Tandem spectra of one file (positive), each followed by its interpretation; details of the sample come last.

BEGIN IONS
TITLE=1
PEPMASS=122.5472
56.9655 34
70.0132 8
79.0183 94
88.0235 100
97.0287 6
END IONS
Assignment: Formula: undetermined. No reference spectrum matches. Retention time: 3.4 min.

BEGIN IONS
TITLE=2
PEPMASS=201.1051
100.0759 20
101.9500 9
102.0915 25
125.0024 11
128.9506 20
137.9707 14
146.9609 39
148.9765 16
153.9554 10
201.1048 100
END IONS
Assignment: Fragments with one fitting formula: 102.0915 C5H12NO+, 100.0759 C5H10NO+. Formula: undetermined. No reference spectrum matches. Retention time: 3.1 min.

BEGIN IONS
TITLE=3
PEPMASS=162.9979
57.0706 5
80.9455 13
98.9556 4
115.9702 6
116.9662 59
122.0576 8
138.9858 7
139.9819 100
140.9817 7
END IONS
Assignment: Reads as inorganic or metal-containing ion. Retention time: 3.4 min.

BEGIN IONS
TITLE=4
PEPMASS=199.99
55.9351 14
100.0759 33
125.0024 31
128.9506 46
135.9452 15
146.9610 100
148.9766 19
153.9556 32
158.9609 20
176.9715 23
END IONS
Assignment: Reads as inorganic or metal-containing ion. Retention time: 3.2 min.

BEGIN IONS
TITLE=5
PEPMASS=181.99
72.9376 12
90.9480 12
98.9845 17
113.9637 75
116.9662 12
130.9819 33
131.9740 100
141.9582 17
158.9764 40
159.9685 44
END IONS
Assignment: Reads as inorganic or metal-containing ion. Retention time: 3.4 min.

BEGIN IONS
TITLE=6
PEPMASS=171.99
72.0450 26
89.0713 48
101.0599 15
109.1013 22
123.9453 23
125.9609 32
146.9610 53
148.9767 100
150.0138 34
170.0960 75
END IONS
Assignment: Likely iron adduct ion: FeC2H9N2O2Na+. Retention time: 3.3 min.

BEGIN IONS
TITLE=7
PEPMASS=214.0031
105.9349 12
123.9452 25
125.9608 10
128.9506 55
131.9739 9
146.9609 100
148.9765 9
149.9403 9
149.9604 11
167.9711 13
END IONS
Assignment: Reads as inorganic or metal-containing ion. Retention time: 3.0 min.

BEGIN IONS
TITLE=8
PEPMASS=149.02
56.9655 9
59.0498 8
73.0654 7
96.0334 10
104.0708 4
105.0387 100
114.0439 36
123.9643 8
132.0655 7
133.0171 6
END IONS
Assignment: Formula: undetermined. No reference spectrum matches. Retention time: 3.2 min.

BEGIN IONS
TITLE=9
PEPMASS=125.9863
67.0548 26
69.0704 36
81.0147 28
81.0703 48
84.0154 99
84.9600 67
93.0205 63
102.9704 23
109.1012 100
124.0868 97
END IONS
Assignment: Formula: undetermined. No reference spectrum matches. Retention time: 3.3 min.

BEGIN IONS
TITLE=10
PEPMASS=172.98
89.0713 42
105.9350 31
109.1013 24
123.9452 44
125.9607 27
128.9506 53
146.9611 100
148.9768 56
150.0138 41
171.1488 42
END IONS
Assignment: Reads as inorganic or metal-containing ion. Retention time: 3.2 min.

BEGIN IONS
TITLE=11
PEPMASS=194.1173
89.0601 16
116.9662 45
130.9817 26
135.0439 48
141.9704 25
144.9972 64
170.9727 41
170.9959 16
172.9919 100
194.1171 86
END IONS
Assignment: Fragments with one fitting formula: 89.0601 C4H9O2+. Often a marker: 89.0601 (polyethylene glycol unit); isomers are possible. Formula: undetermined. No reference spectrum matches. Retention time: 3.0 min.

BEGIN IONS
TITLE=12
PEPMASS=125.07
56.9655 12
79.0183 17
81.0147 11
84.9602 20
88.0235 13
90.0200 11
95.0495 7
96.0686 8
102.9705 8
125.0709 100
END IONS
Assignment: Fragments with one fitting formula: 95.0495 C6H7O+, 79.0183 C5H3O+. Formula: undetermined. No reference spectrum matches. Retention time: 3.1 min.

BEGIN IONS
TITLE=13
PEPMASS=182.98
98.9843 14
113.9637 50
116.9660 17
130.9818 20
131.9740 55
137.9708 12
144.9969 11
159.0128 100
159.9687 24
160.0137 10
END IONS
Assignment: Reads as inorganic or metal-containing ion. Retention time: 3.0 min.

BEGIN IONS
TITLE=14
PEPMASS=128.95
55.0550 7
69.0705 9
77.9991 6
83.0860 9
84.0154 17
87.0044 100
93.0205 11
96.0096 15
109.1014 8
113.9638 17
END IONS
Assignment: Formula: undetermined. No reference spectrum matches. Retention time: 3.3 min.

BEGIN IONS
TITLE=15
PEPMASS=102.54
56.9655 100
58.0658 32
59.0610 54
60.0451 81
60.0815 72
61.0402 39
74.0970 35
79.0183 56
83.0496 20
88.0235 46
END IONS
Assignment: Formula: undetermined. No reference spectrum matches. Retention time: 3.0 min.

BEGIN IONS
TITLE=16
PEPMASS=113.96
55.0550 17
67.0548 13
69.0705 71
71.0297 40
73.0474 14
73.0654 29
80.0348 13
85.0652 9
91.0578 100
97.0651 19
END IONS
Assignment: Formula: undetermined. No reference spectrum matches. Retention time: 3.1 min.

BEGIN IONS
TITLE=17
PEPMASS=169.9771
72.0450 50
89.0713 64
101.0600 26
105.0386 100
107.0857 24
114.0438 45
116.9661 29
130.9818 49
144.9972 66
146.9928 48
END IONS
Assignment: Formula: undetermined. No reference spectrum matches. Retention time: 3.1 min.

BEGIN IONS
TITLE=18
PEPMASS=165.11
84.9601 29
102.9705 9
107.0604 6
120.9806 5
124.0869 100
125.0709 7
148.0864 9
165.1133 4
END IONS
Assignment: Formula: undetermined. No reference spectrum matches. Retention time: 3.0 min.

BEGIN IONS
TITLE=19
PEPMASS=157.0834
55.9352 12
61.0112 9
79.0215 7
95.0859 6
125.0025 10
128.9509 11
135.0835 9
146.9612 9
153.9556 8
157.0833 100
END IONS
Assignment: Formula: undetermined. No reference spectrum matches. Retention time: 3.3 min.

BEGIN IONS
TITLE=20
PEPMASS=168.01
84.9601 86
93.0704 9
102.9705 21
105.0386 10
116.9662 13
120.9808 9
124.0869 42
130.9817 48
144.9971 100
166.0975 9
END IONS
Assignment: Formula: undetermined. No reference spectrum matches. Retention time: 3.2 min.

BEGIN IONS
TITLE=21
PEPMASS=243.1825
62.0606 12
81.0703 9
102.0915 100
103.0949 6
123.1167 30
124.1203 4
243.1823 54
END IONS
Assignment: Fragments with one fitting formula: 123.1167 C9H15+, 102.0915 C5H12NO+, 81.0703 C6H9+, 62.0606 C2H8NO+. Formula: undetermined. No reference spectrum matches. Retention time: 3.0 min.

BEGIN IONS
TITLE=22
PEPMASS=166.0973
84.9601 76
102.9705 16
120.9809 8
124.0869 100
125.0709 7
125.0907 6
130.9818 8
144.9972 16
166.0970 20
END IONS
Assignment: Fragments with one fitting formula: 124.0869 C6H10N3+. Formula: undetermined. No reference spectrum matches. Retention time: 3.1 min.

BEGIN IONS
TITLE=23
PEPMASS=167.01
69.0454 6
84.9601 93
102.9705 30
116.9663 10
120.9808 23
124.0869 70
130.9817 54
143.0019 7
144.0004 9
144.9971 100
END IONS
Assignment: Reads as inorganic or metal-containing ion. Retention time: 3.3 min.

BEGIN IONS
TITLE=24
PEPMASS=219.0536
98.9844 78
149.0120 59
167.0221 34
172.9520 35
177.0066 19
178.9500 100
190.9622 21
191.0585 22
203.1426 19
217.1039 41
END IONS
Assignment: Formula: undetermined. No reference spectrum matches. Retention time: 3.1 min.

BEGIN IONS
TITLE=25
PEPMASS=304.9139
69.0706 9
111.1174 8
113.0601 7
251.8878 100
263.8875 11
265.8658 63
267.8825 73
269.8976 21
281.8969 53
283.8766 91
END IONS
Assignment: Reads as inorganic or metal-containing ion. Retention time: 3.1 min.

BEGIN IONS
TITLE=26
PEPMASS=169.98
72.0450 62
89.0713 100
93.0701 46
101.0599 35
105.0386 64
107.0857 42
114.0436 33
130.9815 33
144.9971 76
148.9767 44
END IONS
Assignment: Formula: undetermined. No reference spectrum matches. Retention time: 3.3 min.

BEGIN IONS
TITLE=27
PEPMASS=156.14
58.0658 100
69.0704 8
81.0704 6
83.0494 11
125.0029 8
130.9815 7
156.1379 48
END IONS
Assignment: Fragments with one fitting formula: 83.0494 C5H7O+, 81.0704 C6H9+, 69.0704 C5H9+, 58.0658 C3H8N+. Formula: undetermined. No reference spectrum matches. Retention time: 3.0 min.

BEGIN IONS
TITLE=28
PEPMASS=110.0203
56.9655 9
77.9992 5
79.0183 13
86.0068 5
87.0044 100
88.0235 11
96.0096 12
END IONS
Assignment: Likely magnesium adduct ion: MgC2H7O2Na+. Retention time: 3.3 min.

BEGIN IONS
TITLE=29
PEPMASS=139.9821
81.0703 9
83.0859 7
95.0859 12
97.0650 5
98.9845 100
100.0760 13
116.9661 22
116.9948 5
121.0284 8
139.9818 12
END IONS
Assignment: Formula: undetermined. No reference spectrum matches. Retention time: 3.3 min.

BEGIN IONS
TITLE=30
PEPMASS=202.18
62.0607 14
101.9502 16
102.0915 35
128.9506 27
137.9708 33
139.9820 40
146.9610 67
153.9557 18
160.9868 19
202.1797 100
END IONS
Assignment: Fragments with one fitting formula: 102.0915 C5H12NO+, 62.0607 C2H8NO+. Formula: undetermined. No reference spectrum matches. Retention time: 3.3 min.

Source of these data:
Organism: Streptomyces griseoflavus
MS platform: Q Exactive
Preparation in this study: LC-purified hormaomycin analysed on a Q Exactive mass spectrometer.
Run type: standard
Method: Q Exactive
Material: hormaomycin (LC purified)
Strain: W384
Title: hormaomycin (Streptomyces griseoflavus W384)
